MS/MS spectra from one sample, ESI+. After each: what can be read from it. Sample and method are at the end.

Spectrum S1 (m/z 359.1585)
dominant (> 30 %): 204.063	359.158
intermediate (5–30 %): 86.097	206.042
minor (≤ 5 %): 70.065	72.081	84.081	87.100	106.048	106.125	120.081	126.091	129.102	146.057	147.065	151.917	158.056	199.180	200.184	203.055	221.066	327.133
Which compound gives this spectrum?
Likely formula C17H24N2O5 ([M+Na]+, ion C17H24N2NaO5+). Retention 3.2 min.
Peaks: m/z 70.065 C4H8N+ | m/z 72.081 C4H10N+ | m/z 84.081 C5H10N+ | m/z 86.097 C5H12N+ | m/z 120.081 C8H10N+ | m/z 129.102 C6H13N2O+ | m/z 146.057 C7H9NNaO+ | m/z 204.063 C9H11NNaO3+ | m/z 206.042 C8H9NNaO4+ | m/z 327.133 C16H20N2NaO4+ loss of CH4O | m/z 359.158 C17H24N2NaO5+ precursor

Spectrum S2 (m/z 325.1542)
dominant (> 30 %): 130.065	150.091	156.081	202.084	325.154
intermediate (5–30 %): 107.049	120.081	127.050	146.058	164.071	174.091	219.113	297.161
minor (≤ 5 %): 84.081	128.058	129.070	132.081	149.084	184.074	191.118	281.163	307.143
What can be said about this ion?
Tentative composition C19H21N2O3+. This ion alone may not settle the call. Retention 3.2 min.
Peaks: m/z 107.049 C7H7O+ | m/z 120.081 C8H10N+ | m/z 127.050 C5H7N2O2+ | m/z 130.065 C9H8N+ | m/z 132.081 C9H10N+ | m/z 150.091 C9H12NO+ | m/z 156.081 C11H10N+ | m/z 164.071 C9H10NO2+ | m/z 174.091 C11H12NO+ | m/z 219.113 C12H15N2O2+ | m/z 297.161 C18H21N2O2+ loss of CO | m/z 307.143 C19H19N2O2+ loss of H2O | m/z 325.154 C19H21N2O3+ precursor

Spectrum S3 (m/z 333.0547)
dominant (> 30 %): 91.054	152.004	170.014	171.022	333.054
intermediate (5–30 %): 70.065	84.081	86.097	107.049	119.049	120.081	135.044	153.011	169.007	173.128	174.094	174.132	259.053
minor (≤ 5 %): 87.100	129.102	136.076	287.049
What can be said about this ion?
Ranked ion formulas (unconfirmed): C15H13N2O5S+ (85% of fragment height). If right, neutral C15H12N2O5S, [M+H]+. Assuming C15H13N2O5S+: peaks explained: 287.049 C14H11N2O3S+, 259.053 C13H11N2O2S+, 169.007 C6H5N2O2S+, 153.011 C6H5N2OS+, 135.044 C8H7O2+, 119.049 C8H7O+, 107.049 C7H7O+, 91.054 C7H7+. Retention 2.8 min.

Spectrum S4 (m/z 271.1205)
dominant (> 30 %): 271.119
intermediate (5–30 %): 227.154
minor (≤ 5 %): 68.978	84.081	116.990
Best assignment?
Tentative composition C14H20KN2O+. This ion alone may not settle the call. Retention 2.9 min.

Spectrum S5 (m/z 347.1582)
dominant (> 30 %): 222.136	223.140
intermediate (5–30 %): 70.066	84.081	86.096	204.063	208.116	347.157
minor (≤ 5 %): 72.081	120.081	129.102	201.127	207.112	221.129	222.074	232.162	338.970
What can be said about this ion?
Ion formula C16H24N2NaO5+; adduct and structure open. A better scan would help confirm this. Retention 2.9 min.

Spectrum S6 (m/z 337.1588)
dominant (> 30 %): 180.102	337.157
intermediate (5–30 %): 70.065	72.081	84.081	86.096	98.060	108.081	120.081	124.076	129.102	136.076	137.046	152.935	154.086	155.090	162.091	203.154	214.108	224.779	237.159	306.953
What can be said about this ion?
By mass alone: 154.086 C8H12NO2+, 137.046 C5H5N4O+, 136.076 C8H10NO+, 129.102 C6H13N2O+, 124.076 C7H10NO+, 120.081 C8H10N+, 108.081 C7H10N+, 98.060 C5H8NO+, 86.096 C5H12N+, 84.081 C5H10N+, 72.081 C4H10N+, 70.065 C4H8N+. Commonly read as 120.081 (phenylalanine immonium), 86.096 (leucine or isoleucine immonium), 84.081 (lysine or pipecolate immonium), though other structures fit. Retention 2.9 min.

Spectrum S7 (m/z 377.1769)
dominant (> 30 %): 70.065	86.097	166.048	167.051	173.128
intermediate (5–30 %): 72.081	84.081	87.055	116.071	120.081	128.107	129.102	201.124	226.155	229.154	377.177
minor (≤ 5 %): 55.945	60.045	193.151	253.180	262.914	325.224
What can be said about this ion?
By mass alone: 173.128 C8H17N2O2+, 129.102 C6H13N2O+, 128.107 C7H14NO+, 120.081 C8H10N+, 116.071 C5H10NO2+, 87.055 C3H7N2O+, 86.097 C5H12N+, 84.081 C5H10N+, 72.081 C4H10N+, 70.065 C4H8N+. Commonly read as 120.081 (phenylalanine immonium), 86.097 (leucine or isoleucine immonium), 70.065 (proline immonium), though other structures fit. Retention 2.8 min.

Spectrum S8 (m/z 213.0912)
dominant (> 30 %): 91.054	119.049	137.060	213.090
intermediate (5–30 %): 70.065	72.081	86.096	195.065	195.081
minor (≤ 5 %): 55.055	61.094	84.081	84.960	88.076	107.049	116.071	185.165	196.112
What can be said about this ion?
By mass alone: 91.054 C7H7+, 86.096 C5H12N+, 72.081 C4H10N+, 70.065 C4H8N+. Commonly read as 91.054 (benzyl or tropylium), 86.096 (leucine or isoleucine immonium), 70.065 (proline immonium), though other structures fit. Retention 3.1 min.

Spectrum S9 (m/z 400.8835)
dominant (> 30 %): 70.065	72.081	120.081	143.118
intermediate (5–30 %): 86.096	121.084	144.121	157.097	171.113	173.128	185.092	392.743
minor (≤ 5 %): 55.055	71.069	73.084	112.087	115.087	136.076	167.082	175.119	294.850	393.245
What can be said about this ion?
By mass alone: 173.128 C8H17N2O2+, 171.113 C8H15N2O2+, 157.097 C7H13N2O2+, 143.118 C7H15N2O+, 120.081 C8H10N+, 86.096 C5H12N+, 72.081 C4H10N+, 70.065 C4H8N+. Commonly read as 120.081 (phenylalanine immonium), 86.096 (leucine or isoleucine immonium), 70.065 (proline immonium), though other structures fit. Retention 3.0 min.

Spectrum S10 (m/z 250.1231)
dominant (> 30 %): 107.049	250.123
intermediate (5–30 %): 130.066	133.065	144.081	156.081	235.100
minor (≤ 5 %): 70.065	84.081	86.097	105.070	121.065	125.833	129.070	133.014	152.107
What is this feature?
Likely formula C17H15NO ([M+H]+, ion C17H16NO+). Retention 3.0 min.
Peaks: m/z 70.065 C4H8N+ | m/z 84.081 C5H10N+ | m/z 105.070 C8H9+ | m/z 107.049 C7H7O+ | m/z 121.065 C8H9O+ | m/z 129.070 C10H9+ | m/z 130.066 C9H8N+ | m/z 133.065 C9H9O+ | m/z 144.081 C10H10N+ | m/z 156.081 C11H10N+ loss of C6H6O | m/z 235.100 C16H13NO+• | m/z 250.123 C17H16NO+ precursor

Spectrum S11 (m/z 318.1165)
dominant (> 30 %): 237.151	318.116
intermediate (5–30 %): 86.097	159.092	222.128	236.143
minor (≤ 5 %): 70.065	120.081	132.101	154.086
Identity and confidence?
By mass alone: 86.097 C5H12N+. Ranked ion formulas (unconfirmed): C17H20NO3S+ (85% of fragment height). Retention 3.1 min.

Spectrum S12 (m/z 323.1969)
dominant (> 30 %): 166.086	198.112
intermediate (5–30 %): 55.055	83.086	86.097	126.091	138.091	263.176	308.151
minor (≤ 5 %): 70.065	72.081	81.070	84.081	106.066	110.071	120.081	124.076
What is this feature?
Ranked ion formulas (unconfirmed): C17H27N2O4+ (88% of fragment height). Assuming C17H27N2O4+: main product ions: 263.176 C15H23N2O2+, 198.112 C10H16NO3+, 166.086 C9H12NO2+, 138.091 C8H12NO+, 126.091 C7H12NO+, 124.076 C7H10NO+, 120.081 C8H10N+, 86.097 C5H12N+, 84.081 C5H10N+, 83.086 C6H11+, 55.055 C4H7+. Retention 2.7 min.

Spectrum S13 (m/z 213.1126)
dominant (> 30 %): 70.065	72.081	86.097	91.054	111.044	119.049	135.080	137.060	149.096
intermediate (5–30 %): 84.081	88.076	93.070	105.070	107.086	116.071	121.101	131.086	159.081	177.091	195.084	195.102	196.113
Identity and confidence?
Precursor loses H2O to 195.102, 2 H2O to 177.091, 3 H2O to 159.081, CH2O2 + H2O to 149.096. By mass alone: 149.096 C10H13O+, 137.060 C8H9O2+, 135.080 C9H11O+, 121.101 C9H13+, 111.044 C6H7O2+, 107.086 C8H11+, 105.070 C8H9+, 93.070 C7H9+, 91.054 C7H7+, 88.076 C4H10NO+, 84.081 C5H10N+, 72.081 C4H10N+, 70.065 C4H8N+. Commonly read as 91.054 (benzyl or tropylium), 70.065 (proline immonium), though other structures fit. Retention 3.1 min.

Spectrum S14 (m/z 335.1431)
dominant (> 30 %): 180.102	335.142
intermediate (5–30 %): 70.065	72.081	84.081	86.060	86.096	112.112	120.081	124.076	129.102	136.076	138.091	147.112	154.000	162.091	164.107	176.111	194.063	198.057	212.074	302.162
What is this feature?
By mass alone: 164.107 C10H14NO+, 138.091 C8H12NO+, 136.076 C8H10NO+, 129.102 C6H13N2O+, 124.076 C7H10NO+, 120.081 C8H10N+, 112.112 C7H14N+, 86.096 C5H12N+, 86.060 C4H8NO+, 84.081 C5H10N+, 72.081 C4H10N+, 70.065 C4H8N+. Commonly read as 120.081 (phenylalanine immonium), 86.096 (leucine or isoleucine immonium), 70.065 (proline immonium), though other structures fit. Ranked ion formulas (unconfirmed): C17H23N2O3S+ (87% of fragment height). Retention 2.8 min.

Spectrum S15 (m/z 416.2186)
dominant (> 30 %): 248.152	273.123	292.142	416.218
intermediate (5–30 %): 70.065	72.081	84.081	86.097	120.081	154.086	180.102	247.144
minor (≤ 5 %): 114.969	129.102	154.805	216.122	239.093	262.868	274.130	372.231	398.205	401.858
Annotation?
Tentative composition C22H30N3O5+. This ion alone may not settle the call. Retention 3.0 min.
Peaks: m/z 70.065 C4H8N+ | m/z 72.081 C4H10N+ | m/z 84.081 C5H10N+ | m/z 86.097 C5H12N+ | m/z 120.081 C8H10N+ | m/z 129.102 C6H13N2O+ | m/z 154.086 C8H12NO2+ | m/z 180.102 C10H14NO2+ | m/z 216.122 C10H18NO4+ | m/z 247.144 C14H19N2O2+ | m/z 248.152 C14H20N2O2+• | m/z 273.123 C15H17N2O3+ | m/z 292.142 C15H20N2O4+• | m/z 416.218 C22H30N3O5+ precursor

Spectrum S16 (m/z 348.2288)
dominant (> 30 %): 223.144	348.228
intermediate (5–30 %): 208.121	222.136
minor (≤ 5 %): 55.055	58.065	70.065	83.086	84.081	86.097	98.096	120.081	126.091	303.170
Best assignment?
Ranked ion formulas (unconfirmed): C19H30N3O3+ (92% of fragment height). If right, neutral C19H29N3O3, [M+H]+. Assuming C19H30N3O3+: assigned ions: 303.170 C17H23N2O3+, 223.144 C12H19N2O2+, 126.091 C7H12NO+, 86.097 C5H12N+, 83.086 C6H11+, 55.055 C4H7+. Retention 3.1 min.

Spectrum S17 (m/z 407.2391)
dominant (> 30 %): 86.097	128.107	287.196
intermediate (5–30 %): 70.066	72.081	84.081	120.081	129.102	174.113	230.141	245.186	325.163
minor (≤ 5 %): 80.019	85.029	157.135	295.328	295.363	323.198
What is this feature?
Precursor loses C6H10O5 to 245.186. Ranked ion formulas (unconfirmed): C18H35N2O8+ (80% of fragment height). Assuming C18H35N2O8+: peaks explained: 323.198 C17H27N2O4+, 287.196 C14H27N2O4+, 245.186 C12H25N2O3+, 174.113 C8H16NO3+, 157.135 C8H17N2O+, 129.102 C6H13N2O+, 128.107 C7H14NO+, 120.081 C8H10N+, 86.097 C5H12N+, 85.029 C4H5O2+, 84.081 C5H10N+, 72.081 C4H10N+, 70.066 C4H8N+. Retention 3.1 min.

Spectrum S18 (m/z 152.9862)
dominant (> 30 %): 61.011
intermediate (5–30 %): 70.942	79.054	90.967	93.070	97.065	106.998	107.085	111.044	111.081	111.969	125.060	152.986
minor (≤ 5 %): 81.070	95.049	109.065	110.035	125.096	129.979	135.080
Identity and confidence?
Likely formula C4H8S3 ([M+H]+, ion C4H9S3+). Retention 3.0 min.
Peaks: m/z 61.011 C2H5S+ loss of C2H4S2 | m/z 90.967 C2H3S2+ loss of C2H6S | m/z 106.998 C3H7S2+ loss of CH2S | m/z 152.986 C4H9S3+ precursor

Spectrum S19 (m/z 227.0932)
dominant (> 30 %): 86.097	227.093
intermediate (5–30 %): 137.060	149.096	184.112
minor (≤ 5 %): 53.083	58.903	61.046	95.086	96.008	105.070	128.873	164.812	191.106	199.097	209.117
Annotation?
By mass alone: 149.096 C10H13O+, 105.070 C8H9+, 95.086 C7H11+, 86.097 C5H12N+. Commonly read as 86.097 (leucine or isoleucine immonium), though other structures fit. Retention 3.1 min.

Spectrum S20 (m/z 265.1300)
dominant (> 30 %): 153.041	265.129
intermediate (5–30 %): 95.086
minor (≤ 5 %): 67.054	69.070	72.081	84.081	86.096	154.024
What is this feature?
Ranked ion formulas (unconfirmed): C12H17N4O3+ (96% of fragment height). If right, neutral C12H16N4O3, [M+H]+. Assuming C12H17N4O3+: fragment formulas: 153.041 C5H5N4O2+, 95.086 C7H11+. Retention 2.8 min.

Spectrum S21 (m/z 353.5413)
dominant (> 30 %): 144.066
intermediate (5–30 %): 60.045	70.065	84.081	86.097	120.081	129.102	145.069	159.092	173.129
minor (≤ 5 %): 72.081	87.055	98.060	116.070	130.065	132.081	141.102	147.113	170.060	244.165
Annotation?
By mass alone: 144.066 C6H10NO3+, 129.102 C6H13N2O+, 120.081 C8H10N+, 86.097 C5H12N+, 84.081 C5H10N+, 70.065 C4H8N+, 60.045 C2H6NO+. Commonly read as 86.097 (leucine or isoleucine immonium), though other structures fit. Retention 2.8 min.

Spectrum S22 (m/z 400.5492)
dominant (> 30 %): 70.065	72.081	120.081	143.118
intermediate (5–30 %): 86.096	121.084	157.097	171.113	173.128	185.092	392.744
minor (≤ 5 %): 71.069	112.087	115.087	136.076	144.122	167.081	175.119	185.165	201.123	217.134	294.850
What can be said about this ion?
By mass alone: 173.128 C8H17N2O2+, 171.113 C8H15N2O2+, 157.097 C7H13N2O2+, 143.118 C7H15N2O+, 120.081 C8H10N+, 86.096 C5H12N+, 72.081 C4H10N+, 70.065 C4H8N+. Commonly read as 120.081 (phenylalanine immonium), 86.096 (leucine or isoleucine immonium), 70.065 (proline immonium), though other structures fit. Retention 3.0 min.

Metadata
Source given for the study: environmental samples
Instrument: Q Exactive
Method: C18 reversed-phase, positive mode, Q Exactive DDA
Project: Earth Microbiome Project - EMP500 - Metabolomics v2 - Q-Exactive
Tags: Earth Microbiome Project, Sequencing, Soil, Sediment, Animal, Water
